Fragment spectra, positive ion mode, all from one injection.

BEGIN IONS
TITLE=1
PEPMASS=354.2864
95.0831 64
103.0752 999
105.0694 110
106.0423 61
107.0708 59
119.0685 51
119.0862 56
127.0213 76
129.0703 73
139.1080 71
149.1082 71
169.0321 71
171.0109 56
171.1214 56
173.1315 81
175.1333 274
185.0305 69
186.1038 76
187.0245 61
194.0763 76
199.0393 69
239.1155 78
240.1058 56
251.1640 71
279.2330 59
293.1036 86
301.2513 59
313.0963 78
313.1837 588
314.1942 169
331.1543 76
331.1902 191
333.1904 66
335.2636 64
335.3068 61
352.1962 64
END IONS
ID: C17H40NO6+; most likely C17H36O6 as [M+NH4]+. No structure assigned. A better scan would help confirm this. (p = 0.71). Elutes at 5.4 min.
Chance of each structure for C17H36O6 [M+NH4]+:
CCCCOCCOCCOCOCCOCCOCCCC 0.43
other 0.57
Fragment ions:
175.1333 = C9H19O3+ (C8H21NO3 lost)
173.1315 = C13H17+ (C4H23NO6 lost)
129.0703 = C10H9+
119.0862 = C9H11+
107.0708 = C4H11O3+
105.0694 = C8H9+
103.0752 = C5H11O2+

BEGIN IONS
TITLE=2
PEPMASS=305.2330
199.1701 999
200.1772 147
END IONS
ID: Ion formula probably C16H33O5+. A better scan would help confirm this. Elutes at 5.7 min.

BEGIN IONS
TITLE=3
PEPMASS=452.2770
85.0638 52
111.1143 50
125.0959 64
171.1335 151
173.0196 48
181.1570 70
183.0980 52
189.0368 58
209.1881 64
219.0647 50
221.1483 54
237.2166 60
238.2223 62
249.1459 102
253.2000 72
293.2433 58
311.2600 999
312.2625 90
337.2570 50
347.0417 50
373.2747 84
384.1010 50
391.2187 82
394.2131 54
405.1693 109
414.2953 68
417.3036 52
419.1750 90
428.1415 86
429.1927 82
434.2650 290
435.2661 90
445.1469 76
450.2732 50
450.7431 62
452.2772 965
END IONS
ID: Ion formula probably C21H43NO7P+. Elutes at 5.5 min.

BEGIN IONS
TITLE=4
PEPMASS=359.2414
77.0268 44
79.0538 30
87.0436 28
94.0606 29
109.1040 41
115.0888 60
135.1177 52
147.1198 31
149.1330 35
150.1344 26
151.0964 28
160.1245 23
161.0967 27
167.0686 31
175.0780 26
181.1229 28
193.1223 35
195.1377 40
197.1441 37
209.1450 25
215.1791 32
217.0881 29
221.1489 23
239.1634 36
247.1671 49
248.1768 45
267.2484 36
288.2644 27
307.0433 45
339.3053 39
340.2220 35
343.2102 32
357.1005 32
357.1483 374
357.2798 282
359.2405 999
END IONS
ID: Ion formula probably C17H36NaO6+. This ion alone may not settle the call. Elutes at 5.4 min.

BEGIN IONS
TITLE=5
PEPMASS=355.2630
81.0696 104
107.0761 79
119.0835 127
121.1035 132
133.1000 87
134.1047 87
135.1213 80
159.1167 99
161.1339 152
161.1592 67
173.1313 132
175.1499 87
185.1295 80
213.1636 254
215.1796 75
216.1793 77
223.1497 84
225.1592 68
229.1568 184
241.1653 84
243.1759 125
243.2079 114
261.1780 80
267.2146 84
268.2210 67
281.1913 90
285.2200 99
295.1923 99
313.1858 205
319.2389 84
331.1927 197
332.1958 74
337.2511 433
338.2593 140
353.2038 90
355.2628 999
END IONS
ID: Ion formula probably C24H35O2+. Possibly formed in the source. Elutes at 5.5 min.

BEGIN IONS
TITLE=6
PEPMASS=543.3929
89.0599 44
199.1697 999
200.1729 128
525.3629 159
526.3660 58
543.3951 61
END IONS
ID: Ion formula probably C26H56NO10+. What was isolated is the M+1 isotope of that ion. (p = 0.54). Elutes at 5.7 min.

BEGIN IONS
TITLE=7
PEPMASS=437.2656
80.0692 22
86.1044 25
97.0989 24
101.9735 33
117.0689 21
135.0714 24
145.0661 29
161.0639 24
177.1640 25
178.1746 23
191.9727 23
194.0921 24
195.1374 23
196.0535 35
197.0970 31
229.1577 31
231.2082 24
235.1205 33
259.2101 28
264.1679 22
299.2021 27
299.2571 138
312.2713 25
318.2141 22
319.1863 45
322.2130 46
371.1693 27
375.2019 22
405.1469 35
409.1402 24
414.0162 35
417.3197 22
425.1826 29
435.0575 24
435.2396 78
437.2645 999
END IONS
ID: Ion formula probably C26H38NaO4+. This ion alone may not settle the call. Elutes at 5.6 min.

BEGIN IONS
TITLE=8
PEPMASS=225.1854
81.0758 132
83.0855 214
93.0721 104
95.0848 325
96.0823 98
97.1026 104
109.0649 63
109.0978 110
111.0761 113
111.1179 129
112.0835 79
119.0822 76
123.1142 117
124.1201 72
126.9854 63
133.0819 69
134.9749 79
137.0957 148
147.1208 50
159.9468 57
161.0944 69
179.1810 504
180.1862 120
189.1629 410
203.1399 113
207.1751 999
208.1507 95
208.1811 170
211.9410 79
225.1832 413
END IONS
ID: Ion formula probably C14H25O2+. Elutes at 5.6 min.

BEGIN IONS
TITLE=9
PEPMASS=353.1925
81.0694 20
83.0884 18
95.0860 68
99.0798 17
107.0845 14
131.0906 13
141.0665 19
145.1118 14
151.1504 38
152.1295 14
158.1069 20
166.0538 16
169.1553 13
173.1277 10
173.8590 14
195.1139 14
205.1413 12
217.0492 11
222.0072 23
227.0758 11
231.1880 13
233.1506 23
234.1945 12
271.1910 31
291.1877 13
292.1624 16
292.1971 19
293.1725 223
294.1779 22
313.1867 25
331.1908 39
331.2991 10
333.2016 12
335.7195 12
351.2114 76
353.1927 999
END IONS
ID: Ion formula C17H30NaO6+; adduct and structure open. A better scan would help confirm this. (p = 0.92). Elutes at 5.6 min.
Fragment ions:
353.1927 = C17H30NaO6+ (precursor)
293.1725 = C15H26NaO4+ (C2H4O2 lost)
233.1506 = C13H22NaO2+ (C4H8O4 lost)
107.0845 = C8H11+
99.0798 = C6H11O+
95.0860 = C7H11+
81.0694 = C6H9+

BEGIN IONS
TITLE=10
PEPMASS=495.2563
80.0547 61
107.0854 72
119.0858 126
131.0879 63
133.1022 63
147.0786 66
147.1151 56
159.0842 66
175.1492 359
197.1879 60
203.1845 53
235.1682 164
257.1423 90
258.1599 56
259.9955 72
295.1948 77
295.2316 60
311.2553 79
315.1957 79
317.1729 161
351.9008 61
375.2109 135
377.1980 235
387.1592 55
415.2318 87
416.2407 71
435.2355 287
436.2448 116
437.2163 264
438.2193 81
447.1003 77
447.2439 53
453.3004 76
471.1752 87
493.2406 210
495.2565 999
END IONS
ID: Ion formula probably C24H40NaO9+. A better scan would help confirm this. Elutes at 5.4 min.

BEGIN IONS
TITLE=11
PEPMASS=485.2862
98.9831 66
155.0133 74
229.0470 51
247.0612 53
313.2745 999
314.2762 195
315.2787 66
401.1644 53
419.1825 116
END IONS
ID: Likely the lipid LPG 16:0 (C22H45O9P, [M+H]+). Elutes at 5.6 min.

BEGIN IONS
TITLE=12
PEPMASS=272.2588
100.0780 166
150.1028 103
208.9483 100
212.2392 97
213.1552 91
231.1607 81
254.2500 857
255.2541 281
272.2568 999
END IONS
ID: Ion formula C16H34NO2+; adduct and structure open. A better scan would help confirm this. Elutes at 5.4 min.

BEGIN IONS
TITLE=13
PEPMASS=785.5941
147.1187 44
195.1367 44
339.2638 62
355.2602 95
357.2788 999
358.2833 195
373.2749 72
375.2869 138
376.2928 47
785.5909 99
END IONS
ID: Ion formula C48H81O8+; adduct and structure open. A better scan would help confirm this. (p = 0.97). Elutes at 5.5 min.
Fragment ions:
785.5909 = C48H81O8+ (precursor)
357.2788 = C24H37O2+
195.1367 = C12H19O2+

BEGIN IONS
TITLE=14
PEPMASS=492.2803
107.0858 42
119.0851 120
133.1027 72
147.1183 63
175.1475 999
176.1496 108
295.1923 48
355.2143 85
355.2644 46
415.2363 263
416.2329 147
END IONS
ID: C23H42NO10+; most likely C23H38O10 as [M+NH4]+. No structure assigned. A better scan would help confirm this. (p = 0.87). Elutes at 5.5 min.
Fragment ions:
175.1475 = C13H19+
119.0851 = C9H11+
107.0858 = C8H11+

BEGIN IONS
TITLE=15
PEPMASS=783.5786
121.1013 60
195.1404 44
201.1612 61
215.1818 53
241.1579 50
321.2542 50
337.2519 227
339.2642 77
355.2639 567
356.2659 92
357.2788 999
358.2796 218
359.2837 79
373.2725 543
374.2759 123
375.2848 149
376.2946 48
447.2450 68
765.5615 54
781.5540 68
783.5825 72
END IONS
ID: [M+H]+ of C48H78O8; a weak lead is CC(CCC(=O)O)C1CCC2C3C(O)CC4CC(OC(=O)CCC(C)C5CCC6C7C(O)CC8CC(O)CCC8(C)C7CC(O)C56C)CCC4(C)C3CCC12C or something close to it. (p = 0.51). Elutes at 5.5 min.
Chance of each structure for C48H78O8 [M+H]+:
CC(CCC(=O)O)C1CCC2C3C(O)CC4CC(OC(=O)CCC(C)C5CCC6C7C(O)CC8CC(O)CCC8(C)C7CC(O)C56C)CCC4(C)C3CCC12C 0.38
CC(CCC(=O)OC1CCC2(C)C(C1)CC(O)C1C2CC(O)C2(C)C(C(C)CCC(=O)O)CCC12)C1CCC2C3CCC4CC(O)CCC4(C)C3CC(O)C12C 0.10
CC(CCC(=O)OC1CCC2(C)C(C1)CC(O)C1C2CC(O)C2(C)C(C(C)CCC(=O)O)CCC12)C1CCC2C3C(O)CC4CC(O)CCC4(C)C3CCC12C 0.07
other 0.45
Fragment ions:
783.5825 = C48H79O8+ (precursor)
373.2725 = C24H37O3+
357.2788 = C24H37O2+
337.2519 = C24H33O+
241.1579 = C17H21O+
121.1013 = C9H13+

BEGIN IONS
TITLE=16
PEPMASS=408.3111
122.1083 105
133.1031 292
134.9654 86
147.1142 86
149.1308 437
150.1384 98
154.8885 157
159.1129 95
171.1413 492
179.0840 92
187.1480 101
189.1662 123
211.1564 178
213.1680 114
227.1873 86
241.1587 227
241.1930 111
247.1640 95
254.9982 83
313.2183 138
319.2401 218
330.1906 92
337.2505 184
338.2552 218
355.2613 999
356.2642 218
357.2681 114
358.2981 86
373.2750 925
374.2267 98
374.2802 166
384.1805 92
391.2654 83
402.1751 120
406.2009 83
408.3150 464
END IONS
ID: Ion formula C24H42NO4+; adduct and structure open. Elutes at 5.5 min.

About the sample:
Species: Homo sapiens
Instrument: maXis impact HD
Sample: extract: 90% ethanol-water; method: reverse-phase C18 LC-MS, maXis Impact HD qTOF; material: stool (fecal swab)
Study: American Gut Phase 1 - Metabolomics
Accession: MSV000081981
